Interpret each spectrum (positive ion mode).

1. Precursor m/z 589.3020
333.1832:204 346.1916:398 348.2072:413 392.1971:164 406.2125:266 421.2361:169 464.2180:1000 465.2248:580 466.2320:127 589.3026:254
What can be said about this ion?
C33H41N4O6+; most likely C33H40N4O6 as [M+H]+. No structure assigned. Retention 4.3 min.
Annotated peaks: 589.3026 C33H41N4O6+ precursor; 466.2320 C26H32N3O5+ loss of C7H9NO; 465.2248 C26H31N3O5+•; 464.2180 C26H30N3O5+ loss of C7H11NO; 406.2125 C24H28N3O3+ loss of C9H13NO3; 392.1971 C23H26N3O3+ loss of C10H15NO3; 348.2072 C22H26N3O+; 346.1916 C22H24N3O+; 333.1832 C21H23N3O+•
Candidates for C33H40N4O6 [M+H]+, with the chance of each: CC=C1C(=CC2=NC(=Cc3[nH]c(CC4NC(=O)C(CC)=C4C)c(C)c3CCC(=O)O)C(CCC(=O)O)=C2C)NC(=O)C1C (in silico) 10%; not listed 90%

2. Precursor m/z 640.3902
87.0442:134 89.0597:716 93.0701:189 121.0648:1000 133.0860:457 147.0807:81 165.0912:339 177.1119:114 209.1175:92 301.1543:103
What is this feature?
[M+NH4]+ of C30H54O13, probably OCCOCCOCCOCCOCCOCCOCCOCCOCCOCCOCCOCCOc1ccccc1. Likely class: Phenol ethers. Retention 4.3 min.
Annotated peaks: 209.1175 C12H17O3+ (piece *CCOCCOCCOc1ccccc1); 177.1119 C8H17O4+ (piece *CCOCCOCCOCCO); 165.0912 C10H13O2+ (piece *CCOCCOc1ccccc1); 147.0807 C10H11O+; 133.0860 C6H13O3+ (piece *CCOCCOCCO); 121.0648 C8H9O+ (piece *CCOc1ccccc1); 93.0701 C7H9+; 89.0597 C4H9O2+ (piece *CCOCCO); 87.0442 C4H7O2+
Candidates for C30H54O13 [M+NH4]+, with the chance of each: OCCOCCOCCOCCOCCOCCOCCOCCOCCOCCOCCOCCOc1ccccc1 75%; not listed 25%

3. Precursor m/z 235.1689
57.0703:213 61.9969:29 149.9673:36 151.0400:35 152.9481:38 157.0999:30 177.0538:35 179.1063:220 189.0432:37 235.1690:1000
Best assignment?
[M+H]+ of C15H22O2, probably 3,5-Ditert-butyl-4-hydroxybenzaldehyde, CC(C)(C)c1cc(C=O)cc(C(C)(C)C)c1O. A better scan would help confirm this. Retention 4.4 min.
Annotated peaks: 235.1690 C15H23O2+ precursor; 179.1063 C11H15O2+ (piece *c1cc(C=O)cc(C(C)(C)C)c1O); 57.0703 C4H9+ (piece *C(C)(C)C)
Candidates for C15H22O2 [M+H]+, with the chance of each: 3,5-Ditert-butyl-4-hydroxybenzaldehyde, CC(C)(C)c1cc(C=O)cc(C(C)(C)C)c1O 73%; 3,5-Di-tert-butylsalicylaldehyde, CC(C)(C)c1cc(C=O)c(O)c(C(C)(C)C)c1 8%; not listed 19%

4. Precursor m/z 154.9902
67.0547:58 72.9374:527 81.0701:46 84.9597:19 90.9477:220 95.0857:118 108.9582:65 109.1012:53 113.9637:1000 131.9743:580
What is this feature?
Reads as inorganic or metal-containing ion. Retention 4.0 min.

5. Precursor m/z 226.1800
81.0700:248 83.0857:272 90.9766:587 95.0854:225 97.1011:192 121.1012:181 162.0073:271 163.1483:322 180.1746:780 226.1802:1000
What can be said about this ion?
Best ion formula, uncertain: C13H24NO2+. Retention 4.4 min.
Annotated peaks: 226.1802 C13H24NO2+ precursor; 180.1746 C12H22N+ loss of CH2O2; 163.1483 C12H19+ loss of CH5NO2; 121.1012 C9H13+ loss of C4H11NO2; 97.1011 C7H13+ loss of C6H11NO2; 95.0854 C7H11+ loss of C6H13NO2; 83.0857 C6H11+ loss of C7H13NO2; 81.0700 C6H9+ loss of C7H15NO2

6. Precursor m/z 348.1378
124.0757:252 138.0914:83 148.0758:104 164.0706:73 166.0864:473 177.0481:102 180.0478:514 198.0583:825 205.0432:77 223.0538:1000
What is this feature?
By mass alone: 166.0864 C9H12NO2+, 138.0914 C8H12NO+, 124.0757 C7H10NO+. Formula candidates: C17H22N3O3S+ (score 0.34, explains 97%). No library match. Retention 4.0 min.

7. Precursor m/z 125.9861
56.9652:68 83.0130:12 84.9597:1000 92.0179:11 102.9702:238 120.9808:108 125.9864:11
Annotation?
Likely calcium adduct ion: CaC3H4NO2+. Retention 4.4 min.

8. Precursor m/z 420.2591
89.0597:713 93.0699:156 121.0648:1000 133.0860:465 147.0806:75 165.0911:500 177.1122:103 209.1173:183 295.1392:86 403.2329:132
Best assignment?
[M+NH4]+ of C20H34O8, probably OCCOCCOCCOCCOCCOCCOCCOc1ccccc1. Likely class: Phenol ethers. Retention 4.0 min.
Annotated peaks: 403.2329 C20H35O8+ loss of NH3; 295.1392 C12H23O8+ loss of C8H15N; 209.1173 C12H17O3+ (piece *CCOCCOCCOc1ccccc1); 177.1122 C8H17O4+ (piece *CCOCCOCCOCCO); 165.0911 C10H13O2+ (piece *CCOCCOc1ccccc1); 147.0806 C10H11O+; 133.0860 C6H13O3+ (piece *CCOCCOCCO); 121.0648 C8H9O+ (piece *CCOc1ccccc1); 93.0699 C7H9+; 89.0597 C4H9O2+ (piece *CCOCCO)
Candidates for C20H34O8 [M+NH4]+, with the chance of each: OCCOCCOCCOCCOCCOCCOCCOc1ccccc1 78%; not listed 22%

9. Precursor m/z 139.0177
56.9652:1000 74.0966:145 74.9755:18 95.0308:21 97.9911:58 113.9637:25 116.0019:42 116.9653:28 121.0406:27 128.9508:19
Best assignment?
Reads as inorganic or metal-containing ion. Retention 4.5 min.

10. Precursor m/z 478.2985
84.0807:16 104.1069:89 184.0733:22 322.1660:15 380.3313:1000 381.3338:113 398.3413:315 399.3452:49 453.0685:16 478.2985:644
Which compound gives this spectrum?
Best ion formula, uncertain: C27H44NO4S+. Retention 4.2 min.
Annotated peaks: 478.2985 C27H44NO4S+ precursor; 398.3413 C27H44NO+ loss of SO3; 380.3313 C27H42N+ loss of H2O4S; 104.1069 C5H14NO+

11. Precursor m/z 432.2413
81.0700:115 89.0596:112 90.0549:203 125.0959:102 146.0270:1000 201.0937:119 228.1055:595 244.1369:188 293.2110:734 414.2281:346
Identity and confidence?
C21H38NO6S+; most likely C21H37NO6S as [M+H]+. No structure assigned. Retention 4.4 min.
Annotated peaks: 293.2110 C18H29O3+ loss of C3H9NO3S; 244.1369 C12H22NO2S+ loss of C9H16O4; 228.1055 C11H18NO2S+; 201.0937 C10H17O2S+; 146.0270 C5H8NO2S+; 125.0959 C8H13O+; 90.0549 C3H8NO2+; 81.0700 C6H9+

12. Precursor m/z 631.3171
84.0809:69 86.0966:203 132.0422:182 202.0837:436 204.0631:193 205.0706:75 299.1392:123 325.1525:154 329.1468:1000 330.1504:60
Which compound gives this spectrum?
By mass alone: 86.0966 C5H12N+, 84.0809 C5H10N+. Possible markers: 86.0966 (leucine or isoleucine immonium). No formula scored well. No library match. Retention 4.2 min.

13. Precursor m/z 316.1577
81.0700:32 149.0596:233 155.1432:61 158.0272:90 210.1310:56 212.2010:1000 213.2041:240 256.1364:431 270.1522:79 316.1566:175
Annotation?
Best ion formula, uncertain: C15H26NO4S+. A better scan would help confirm this. Retention 4.2 min.
Annotated peaks: 316.1566 C15H26NO4S+ precursor; 270.1522 C14H24NO2S+ loss of CH2O2; 256.1364 C13H22NO2S+ loss of C2H4O2; 212.2010 C13H26NO+ loss of C2O3S; 210.1310 C12H20NS+ loss of C3H6O4; 158.0272 C6H8NO2S+ loss of C9H18O2; 155.1432 C10H19O+ loss of C5H7NO3S; 149.0596 C9H9O2+ loss of C6H17NO2S

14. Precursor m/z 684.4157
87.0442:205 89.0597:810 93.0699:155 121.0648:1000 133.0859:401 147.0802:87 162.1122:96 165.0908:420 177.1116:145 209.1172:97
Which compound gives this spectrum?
Tentatively OCCOCCOCCOCCOCCOCCOCCOCCOCCOCCOCCOCCOCCOc1ccccc1 (C32H58O14, [M+NH4]+). Likely class: Phenol ethers. Retention 4.4 min.
Annotated peaks: 209.1172 C12H17O3+; 177.1116 C8H17O4+; 165.0908 C10H13O2+; 162.1122 C7H16NO3+; 147.0802 C10H11O+; 133.0859 C6H13O3+; 121.0648 C8H9O+; 93.0699 C7H9+; 89.0597 C4H9O2+; 87.0442 C4H7O2+
Candidates for C32H58O14 [M+NH4]+, with the chance of each: OCCOCCOCCOCCOCCOCCOCCOCCOCCOCCOCCOCCOCCOc1ccccc1 60%; not listed 40%

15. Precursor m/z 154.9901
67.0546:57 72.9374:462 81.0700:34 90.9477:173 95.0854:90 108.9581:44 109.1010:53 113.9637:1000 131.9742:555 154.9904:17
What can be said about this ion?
Reads as inorganic or metal-containing ion. Retention 4.5 min.

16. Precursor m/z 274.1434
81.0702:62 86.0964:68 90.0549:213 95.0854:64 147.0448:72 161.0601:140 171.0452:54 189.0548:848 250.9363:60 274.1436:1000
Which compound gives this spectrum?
Tentatively O=C(C=CC=Cc1ccc(O)c(O)c1)N1CCCCC1 (C16H19NO3, [M+H]+). Retention 4.1 min.
Annotated peaks: 274.1436 C16H20NO3+ precursor; 189.0548 C11H9O3+ loss of C5H11N; 161.0601 C10H9O2+ loss of C6H11NO; 147.0448 C9H7O2+ loss of C7H13NO; 95.0854 C7H11+ loss of C9H9NO3; 90.0549 C3H8NO2+ loss of C13H12O; 86.0964 C5H12N+ loss of C11H8O3; 81.0702 C6H9+ loss of C10H11NO3
Candidates for C16H19NO3 [M+H]+, with the chance of each: O=C(C=CC=Cc1ccc(O)c(O)c1)N1CCCCC1 62%; not listed 38%

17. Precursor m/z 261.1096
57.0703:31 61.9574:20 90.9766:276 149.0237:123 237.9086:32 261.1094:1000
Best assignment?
Reads as inorganic or metal-containing ion. A better scan would help confirm this. Retention 4.2 min.

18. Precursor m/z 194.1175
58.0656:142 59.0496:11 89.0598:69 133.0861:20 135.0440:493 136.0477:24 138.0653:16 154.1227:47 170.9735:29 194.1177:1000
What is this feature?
Tentatively (4-carboxyphenyl)methyl-trimethylazanium, C[N+](C)(C)Cc1ccc(C(=O)O)cc1 (C11H16NO2, [M]+). Retention 4.0 min.
Annotated peaks: 194.1177 C11H16NO2+ precursor; 135.0440 C8H7O2+ loss of C3H9N; 58.0656 C3H8N+ loss of C8H8O2
Candidates for C11H16NO2 [M]+, with the chance of each: (4-carboxyphenyl)methyl-trimethylazanium, C[N+](C)(C)Cc1ccc(C(=O)O)cc1 55%; (3-carboxyphenyl)methyl-trimethylazanium, C[N+](C)(C)Cc1cccc(C(=O)O)c1 6%; not listed 39%

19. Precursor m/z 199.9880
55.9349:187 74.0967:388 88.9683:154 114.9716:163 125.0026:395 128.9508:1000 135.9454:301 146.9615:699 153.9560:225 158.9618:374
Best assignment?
Likely iron adduct ion: FeC5H8N2O3+. Retention 4.2 min.

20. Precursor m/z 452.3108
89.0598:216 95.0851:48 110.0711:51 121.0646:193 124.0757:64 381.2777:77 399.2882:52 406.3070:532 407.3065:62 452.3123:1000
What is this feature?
C24H42N3O5+; most likely C24H41N3O5 as [M+H]+. No structure assigned. A better scan would help confirm this. Retention 4.5 min.
Annotated peaks: 452.3123 C24H42N3O5+ precursor; 406.3070 C23H40N3O3+ loss of CH2O2; 381.2777 C24H35N3O+•; 124.0757 C7H10NO+; 121.0646 C8H9O+; 110.0711 C5H8N3+; 95.0851 C7H11+
Candidates for C24H41N3O5 [M+H]+, with the chance of each: O=C(O)CCCCCCCCCCCCCCCCC(=O)NC(Cc1cnc[nH]1)C(=O)O (in silico) 13%; not listed 87%

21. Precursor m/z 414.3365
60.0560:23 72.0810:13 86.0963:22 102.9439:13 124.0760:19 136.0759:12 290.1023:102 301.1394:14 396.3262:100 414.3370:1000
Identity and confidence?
Best ion formula, uncertain: C27H44NO2+. Retention 4.1 min.
Annotated peaks: 414.3370 C27H44NO2+ precursor; 396.3262 C27H42NO+ loss of H2O; 136.0759 C8H10NO+; 124.0760 C7H10NO+; 86.0963 C5H12N+; 72.0810 C4H10N+
Candidates for C27H43NO2 [M+H]+, with the chance of each: CC(C)CCCC(C)C1CCC2C3CC(=O)C4=CNC(=O)CCC4(C)C3CCC12C 8%; CC1CCC2N(C1)CC1C3CC4C(CC=C5CC(O)CCC54C)C3CCC1C2(C)O 8%; not listed 84%

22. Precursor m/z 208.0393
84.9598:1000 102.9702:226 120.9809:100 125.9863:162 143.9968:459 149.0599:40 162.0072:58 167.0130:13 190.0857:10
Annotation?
Likely calcium adduct ion: CaC7H10N3O2+. Retention 4.1 min.

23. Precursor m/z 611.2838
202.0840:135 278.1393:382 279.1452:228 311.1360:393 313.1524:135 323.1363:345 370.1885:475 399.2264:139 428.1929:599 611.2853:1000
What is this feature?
C33H40N4NaO6+; most likely C33H40N4O6 as [M+Na]+. No structure assigned. Retention 4.4 min.
Annotated peaks: 611.2853 C33H40N4NaO6+ precursor; 428.1929 C24H27N3NaO3+ loss of C9H13NO3; 370.1885 C22H25N3NaO+; 323.1363 C17H20N2NaO3+; 313.1524 C16H22N2NaO3+; 279.1452 C13H19N4O3+; 278.1393 C15H20NO4+; 202.0840 C10H13NNaO2+
Candidates for C33H40N4O6 [M+Na]+, with the chance of each: CC=C1C(=Cc2[nH]c(C=C3N=C(CC4NC(=O)C(CC)=C4C)C(C)=C3CCC(=O)O)c(CCC(=O)O)c2C)NC(=O)C1C (in silico) 10%; not listed 90%

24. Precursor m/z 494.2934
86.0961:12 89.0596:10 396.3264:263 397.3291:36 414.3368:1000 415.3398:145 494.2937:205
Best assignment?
C27H44NO5S+; most likely C27H43NO5S as [M+H]+. No structure assigned. Retention 4.0 min.
Annotated peaks: 494.2937 C27H44NO5S+ precursor; 414.3368 C27H44NO2+ loss of SO3; 396.3264 C27H42NO+ loss of H2O4S

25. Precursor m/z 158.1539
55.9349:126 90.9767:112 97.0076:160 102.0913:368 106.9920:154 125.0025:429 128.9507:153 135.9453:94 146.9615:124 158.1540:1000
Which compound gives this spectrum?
Ion formula C9H20NO+; adduct and structure open. Retention 4.5 min.

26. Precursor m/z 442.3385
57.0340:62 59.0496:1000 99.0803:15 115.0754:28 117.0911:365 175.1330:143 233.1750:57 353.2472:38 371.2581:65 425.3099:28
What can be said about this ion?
[M+NH4]+ of C21H44O8, probably PPG (7), CC(O)COC(C)COC(C)COC(C)COC(C)COC(C)COC(C)CO. Retention 4.2 min.
Annotated peaks: 233.1750 C12H25O4+; 175.1330 C9H19O3+; 117.0911 C6H13O2+; 59.0496 C3H7O+; 57.0340 C3H5O+
Candidates for C21H44O8 [M+NH4]+, with the chance of each: PPG (7), CC(O)COC(C)COC(C)COC(C)COC(C)COC(C)COC(C)CO 86%; CC(O)COCC(C)OCC(C)OCC(C)OCC(C)OCC(C)OCC(C)O 3%; not listed 11%

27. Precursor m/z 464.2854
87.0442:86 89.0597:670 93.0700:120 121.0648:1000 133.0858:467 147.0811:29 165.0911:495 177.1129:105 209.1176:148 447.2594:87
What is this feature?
Tentatively OCCOCCOCCOCCOCCOCCOCCOCCOc1ccccc1 (C22H38O9, [M+NH4]+). Likely class: Phenol ethers. Retention 4.1 min.
Annotated peaks: 447.2594 C22H39O9+ loss of NH3; 209.1176 C12H17O3+; 177.1129 C8H17O4+; 165.0911 C10H13O2+; 133.0858 C6H13O3+; 121.0648 C8H9O+; 93.0700 C7H9+; 89.0597 C4H9O2+; 87.0442 C4H7O2+
Candidates for C22H38O9 [M+NH4]+, with the chance of each: OCCOCCOCCOCCOCCOCCOCCOCCOc1ccccc1 68%; not listed 32%

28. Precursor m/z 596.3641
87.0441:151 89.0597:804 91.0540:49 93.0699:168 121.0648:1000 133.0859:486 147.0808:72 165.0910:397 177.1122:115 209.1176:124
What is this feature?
[M+NH4]+ of C28H50O12, probably OCCOCCOCCOCCOCCOCCOCCOCCOCCOCCOCCOc1ccccc1. Likely class: Phenol ethers. Retention 4.3 min.
Annotated peaks: 209.1176 C12H17O3+ (piece *CCOCCOCCOc1ccccc1); 177.1122 C8H17O4+ (piece *CCOCCOCCOCCO); 165.0910 C10H13O2+ (piece *CCOCCOc1ccccc1); 147.0808 C10H11O+; 133.0859 C6H13O3+ (piece *CCOCCOCCO); 121.0648 C8H9O+ (piece *CCOc1ccccc1); 93.0699 C7H9+; 91.0540 C7H7+; 89.0597 C4H9O2+ (piece *CCOCCO); 87.0441 C4H7O2+
Candidates for C28H50O12 [M+NH4]+, with the chance of each: OCCOCCOCCOCCOCCOCCOCCOCCOCCOCCOCCOc1ccccc1 77%; not listed 23%

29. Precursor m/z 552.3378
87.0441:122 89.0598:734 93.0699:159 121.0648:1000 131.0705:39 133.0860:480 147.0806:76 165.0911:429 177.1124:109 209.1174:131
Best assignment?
[M+NH4]+ of C26H46O11, probably OCCOCCOCCOCCOCCOCCOCCOCCOCCOCCOc1ccccc1. Retention 4.2 min.
Annotated peaks: 209.1174 C12H17O3+ (piece *CCOCCOCCOc1ccccc1); 177.1124 C8H17O4+ (piece *CCOCCOCCOCCO); 165.0911 C10H13O2+ (piece *CCOCCOc1ccccc1); 147.0806 C10H11O+; 133.0860 C6H13O3+ (piece *CCOCCOCCO); 121.0648 C8H9O+ (piece *CCOc1ccccc1); 93.0699 C7H9+; 89.0598 C4H9O2+ (piece *CCOCCO); 87.0441 C4H7O2+
Candidates for C26H46O11 [M+NH4]+, with the chance of each: OCCOCCOCCOCCOCCOCCOCCOCCOCCOCCOc1ccccc1 74%; not listed 26%

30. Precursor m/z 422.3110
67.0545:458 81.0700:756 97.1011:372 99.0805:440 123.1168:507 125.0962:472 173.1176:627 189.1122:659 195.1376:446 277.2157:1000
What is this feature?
Probably MG 18:1;O3, C21H40O7, as [M+NH4]+. Retention 4.3 min.
Annotated peaks: 277.2157 C18H29O2+ loss of C3H15NO5; 195.1376 C12H19O2+; 189.1122 C9H17O4+; 173.1176 C9H17O3+; 125.0962 C8H13O+; 123.1168 C9H15+; 99.0805 C6H11O+; 97.1011 C7H13+; 81.0700 C6H9+; 67.0545 C5H7+

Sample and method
Organism or sample type: Homo sapiens
Acquired on: Q Exactive
Material: stool
Method: C18 RP UHPLC positive, Q Exactive
Treatment: stored in buffer
Project: Neurogerm Core buffer-stored samples.
Tags: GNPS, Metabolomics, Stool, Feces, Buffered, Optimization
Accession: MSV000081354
